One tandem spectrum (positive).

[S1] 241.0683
57.070 11 C4H9+
90.977 31
104.992 36
135.003 17
159.065 14 C7H11O4+
172.980 10
173.042 21 C5H10NaO5+
181.047 72 C7H10NaO4+
218.837 12
241.068 100 C9H14NaO6+ precursor
Call: [M+Na]+ of C9H14O6; a weak lead is triacetin, CC(=O)OCC(COC(C)=O)OC(C)=O or something close to it. Elutes at 132 s.
Ranked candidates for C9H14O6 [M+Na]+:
  0.32 triacetin, CC(=O)OCC(COC(C)=O)OC(C)=O
  0.68 something else

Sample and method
Source given for the study: environmental samples
Method: laboratory 24
Extract: PPL solid-phase extraction
Material: algae extract 5% in marine DOM
Project: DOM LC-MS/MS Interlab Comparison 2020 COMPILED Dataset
